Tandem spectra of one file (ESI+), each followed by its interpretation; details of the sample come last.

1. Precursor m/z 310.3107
81.070[2] C6H9+; 84.081[2] C5H10N+; 85.065[2] C5H9O+; 91.054[1] C7H7+; 95.086[2] C7H11+; 99.081[3] C6H11O+; 107.086[1] C8H11+; 125.096[18] C8H13O+; 127.112[7] C8H15O+; 153.128[3] C10H17O+; 155.143[17] C10H19O+; 156.175[2] C10H22N+; 170.155[1] C10H20NO+; 184.206[5] C12H26N+; 186.223[2] C12H28N+; 198.185[7] C12H24NO+; 200.201[2] C12H26NO+; 310.311[100] C20H40NO+ (precursor)
Identity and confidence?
Likely formula C20H40NO ([M]+, ion C20H40NO+). Confidence 0.85. It comes off at 9.5 min.

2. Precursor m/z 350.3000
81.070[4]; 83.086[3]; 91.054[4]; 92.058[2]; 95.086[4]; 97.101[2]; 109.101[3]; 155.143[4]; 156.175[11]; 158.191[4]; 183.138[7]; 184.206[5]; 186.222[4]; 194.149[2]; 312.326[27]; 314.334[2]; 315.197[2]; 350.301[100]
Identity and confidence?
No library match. No confident formula. By mass alone: 158.191 C10H24N+, 156.175 C10H22N+, 109.101 C8H13+, 97.101 C7H13+, 95.086 C7H11+, 91.054 C7H7+, 83.086 C6H11+, 81.070 C6H9+. It comes off at 9.7 min.

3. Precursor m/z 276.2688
91.054[37] C7H7+; 184.206[25] C12H26N+; 276.269[100] C19H34N+ (precursor)
Which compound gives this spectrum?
The ion is C19H34N+. Likely class: Benzene and substituted derivatives. Confidence 1.00. It comes off at 9.7 min.

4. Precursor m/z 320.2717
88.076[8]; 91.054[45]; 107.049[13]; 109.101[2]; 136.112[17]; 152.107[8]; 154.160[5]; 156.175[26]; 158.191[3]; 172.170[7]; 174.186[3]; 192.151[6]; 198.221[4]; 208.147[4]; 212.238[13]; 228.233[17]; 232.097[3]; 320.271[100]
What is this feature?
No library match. Candidate ion formulas, none certain: C17H39NO2P+ (86% of fragment height). By mass alone: 174.186 C10H24NO+, 172.170 C10H22NO+, 158.191 C10H24N+, 156.175 C10H22N+, 154.160 C10H20N+, 152.107 C9H14NO+, 136.112 C9H14N+, 109.101 C8H13+, 107.049 C7H7O+, 91.054 C7H7+, 88.076 C4H10NO+. Often a marker: 91.054 (benzyl or tropylium); isomers are possible. It comes off at 9.8 min.

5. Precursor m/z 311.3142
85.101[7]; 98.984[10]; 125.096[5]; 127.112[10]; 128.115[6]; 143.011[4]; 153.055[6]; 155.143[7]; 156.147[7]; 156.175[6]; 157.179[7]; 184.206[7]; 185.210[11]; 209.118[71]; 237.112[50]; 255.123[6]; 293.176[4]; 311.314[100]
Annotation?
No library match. No confident formula. By mass alone: 85.101 C6H13+. It comes off at 9.8 min.

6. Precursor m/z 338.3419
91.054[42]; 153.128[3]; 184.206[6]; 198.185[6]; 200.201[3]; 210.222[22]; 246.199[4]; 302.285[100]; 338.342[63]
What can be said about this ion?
The ion is C22H44NO+. This ion alone may not settle the call. It comes off at 10.0 min.

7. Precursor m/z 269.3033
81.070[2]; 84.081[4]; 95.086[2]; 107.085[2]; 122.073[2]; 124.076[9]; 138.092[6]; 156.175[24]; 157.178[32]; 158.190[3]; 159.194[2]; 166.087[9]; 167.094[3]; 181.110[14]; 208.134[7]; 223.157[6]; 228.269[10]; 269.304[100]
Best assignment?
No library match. No confident formula. It comes off at 10.0 min.

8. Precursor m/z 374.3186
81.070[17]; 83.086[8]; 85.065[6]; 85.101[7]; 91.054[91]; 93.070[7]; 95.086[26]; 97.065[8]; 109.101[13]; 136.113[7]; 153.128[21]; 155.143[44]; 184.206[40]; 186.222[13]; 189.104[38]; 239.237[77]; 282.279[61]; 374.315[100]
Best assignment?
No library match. Candidate ion formulas, none certain: C22H45ClNO+ (97% of fragment height). By mass alone: 155.143 C10H19O+, 153.128 C10H17O+, 109.101 C8H13+, 97.065 C6H9O+, 95.086 C7H11+, 93.070 C7H9+, 91.054 C7H7+, 85.101 C6H13+, 85.065 C5H9O+, 83.086 C6H11+, 81.070 C6H9+. Often a marker: 91.054 (benzyl or tropylium); isomers are possible. It comes off at 10.6 min.

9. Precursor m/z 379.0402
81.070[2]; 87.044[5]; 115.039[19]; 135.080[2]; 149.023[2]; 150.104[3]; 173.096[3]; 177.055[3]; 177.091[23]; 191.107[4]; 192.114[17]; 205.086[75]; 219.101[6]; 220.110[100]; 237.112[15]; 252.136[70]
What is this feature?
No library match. No confident formula. By mass alone: 115.039 C5H7O3+, 87.044 C4H7O2+. It comes off at 10.8 min.

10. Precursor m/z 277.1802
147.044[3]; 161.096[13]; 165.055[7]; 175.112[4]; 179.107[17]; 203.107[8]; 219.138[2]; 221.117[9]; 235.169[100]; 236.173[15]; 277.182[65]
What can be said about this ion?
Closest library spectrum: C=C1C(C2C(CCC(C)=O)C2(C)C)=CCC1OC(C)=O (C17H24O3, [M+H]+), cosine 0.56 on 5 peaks; too weak to name it. Candidate ion formulas, none certain: C17H25O3+ (90% of fragment height). If C17H25O3+: fragment formulas: 235.169 C15H23O2+, 221.117 C13H17O3+, 203.107 C13H15O2+, 179.107 C11H15O2+, 165.055 C9H9O3+, 161.096 C11H13O+. Precursor loses C2H2O to 235.169. It comes off at 11.1 min.

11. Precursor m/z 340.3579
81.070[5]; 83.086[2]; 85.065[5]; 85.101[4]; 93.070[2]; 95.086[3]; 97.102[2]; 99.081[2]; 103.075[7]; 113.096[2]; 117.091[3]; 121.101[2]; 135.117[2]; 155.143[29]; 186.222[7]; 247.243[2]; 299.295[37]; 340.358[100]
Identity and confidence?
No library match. No confident formula. By mass alone: 155.143 C10H19O+, 121.101 C9H13+, 117.091 C6H13O2+, 103.075 C5H11O2+, 99.081 C6H11O+, 95.086 C7H11+, 85.101 C6H13+, 85.065 C5H9O+, 81.070 C6H9+. It comes off at 13.0 min.

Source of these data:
Source given for the study: environmental samples
Mass spectrometer: Q Exactive
Run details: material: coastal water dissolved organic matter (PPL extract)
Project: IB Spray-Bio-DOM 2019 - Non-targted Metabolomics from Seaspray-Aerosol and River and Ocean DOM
